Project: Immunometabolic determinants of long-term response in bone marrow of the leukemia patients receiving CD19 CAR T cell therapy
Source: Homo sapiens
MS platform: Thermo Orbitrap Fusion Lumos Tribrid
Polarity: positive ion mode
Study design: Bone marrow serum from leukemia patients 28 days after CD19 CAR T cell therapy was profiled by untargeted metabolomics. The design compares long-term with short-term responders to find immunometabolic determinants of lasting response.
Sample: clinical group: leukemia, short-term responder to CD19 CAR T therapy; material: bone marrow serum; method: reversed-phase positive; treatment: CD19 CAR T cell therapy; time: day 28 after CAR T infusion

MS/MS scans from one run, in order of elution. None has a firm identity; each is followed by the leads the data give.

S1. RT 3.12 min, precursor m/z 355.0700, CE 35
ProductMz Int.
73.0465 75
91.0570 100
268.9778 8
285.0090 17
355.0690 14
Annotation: Likely siloxane background ion.

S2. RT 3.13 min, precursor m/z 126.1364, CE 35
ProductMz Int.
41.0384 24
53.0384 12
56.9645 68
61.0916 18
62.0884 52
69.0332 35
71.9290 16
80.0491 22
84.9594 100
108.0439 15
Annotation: No confident match or formula. The spectrum may be mixed.

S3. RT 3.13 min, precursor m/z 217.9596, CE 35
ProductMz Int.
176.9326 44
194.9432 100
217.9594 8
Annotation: Likely salt cluster ion: C4H7NO3NaK2+.

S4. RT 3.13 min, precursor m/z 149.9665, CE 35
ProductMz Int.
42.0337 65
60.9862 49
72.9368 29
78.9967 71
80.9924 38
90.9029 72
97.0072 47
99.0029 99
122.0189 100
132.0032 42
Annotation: Unassigned.

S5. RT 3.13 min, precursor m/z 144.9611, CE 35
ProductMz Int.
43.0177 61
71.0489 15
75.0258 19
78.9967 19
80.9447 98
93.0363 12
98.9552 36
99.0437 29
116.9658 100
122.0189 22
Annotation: Losses from the precursor: CO to 116.9658, CH2O2 to 98.9552, CH2O2 + H2O to 80.9447. The spectrum may be mixed.

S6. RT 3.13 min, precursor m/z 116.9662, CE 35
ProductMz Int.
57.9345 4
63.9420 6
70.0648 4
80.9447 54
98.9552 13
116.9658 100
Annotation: Likely inorganic or metal-containing ion.

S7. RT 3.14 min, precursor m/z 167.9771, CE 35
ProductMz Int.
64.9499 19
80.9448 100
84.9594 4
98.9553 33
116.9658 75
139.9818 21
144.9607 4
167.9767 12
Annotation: Likely inorganic or metal-containing ion.

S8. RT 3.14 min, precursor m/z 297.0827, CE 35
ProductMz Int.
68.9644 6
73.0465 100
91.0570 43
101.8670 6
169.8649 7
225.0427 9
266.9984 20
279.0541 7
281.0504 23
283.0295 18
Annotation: Likely iron adduct ion: FeC10H25O4S+.

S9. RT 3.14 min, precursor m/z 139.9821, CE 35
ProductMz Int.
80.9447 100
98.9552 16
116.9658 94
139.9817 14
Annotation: Likely inorganic or metal-containing ion.

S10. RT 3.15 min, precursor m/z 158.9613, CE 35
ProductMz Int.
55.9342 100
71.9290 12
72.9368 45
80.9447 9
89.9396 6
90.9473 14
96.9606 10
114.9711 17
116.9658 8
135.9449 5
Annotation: Likely inorganic or metal-containing ion.

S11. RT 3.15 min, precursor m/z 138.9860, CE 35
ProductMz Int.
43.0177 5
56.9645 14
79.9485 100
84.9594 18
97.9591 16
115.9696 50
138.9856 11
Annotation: Likely inorganic or metal-containing ion.

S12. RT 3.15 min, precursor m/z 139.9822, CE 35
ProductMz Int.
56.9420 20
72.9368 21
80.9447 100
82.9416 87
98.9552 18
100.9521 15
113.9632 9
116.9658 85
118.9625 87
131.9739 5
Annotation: Likely inorganic or metal-containing ion.

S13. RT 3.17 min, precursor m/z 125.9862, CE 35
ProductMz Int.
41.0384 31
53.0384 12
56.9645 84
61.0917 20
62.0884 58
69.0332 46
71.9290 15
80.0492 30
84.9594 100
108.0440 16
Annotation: Likely calcium adduct ion: CaC3H4NO2+. The spectrum may be mixed.

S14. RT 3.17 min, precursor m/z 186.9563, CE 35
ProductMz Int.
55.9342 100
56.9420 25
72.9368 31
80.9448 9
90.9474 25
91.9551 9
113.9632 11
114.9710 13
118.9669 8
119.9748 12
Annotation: Likely inorganic or metal-containing ion.

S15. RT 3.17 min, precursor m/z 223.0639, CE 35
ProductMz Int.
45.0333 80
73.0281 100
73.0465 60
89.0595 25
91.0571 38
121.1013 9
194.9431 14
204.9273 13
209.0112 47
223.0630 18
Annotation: Small ions: 89.0595 C4H9O2+, 73.0281 C3H5O2+, 45.0333 C2H5O+. Often a marker: 89.0595 (polyethylene glycol unit); isomers are possible.
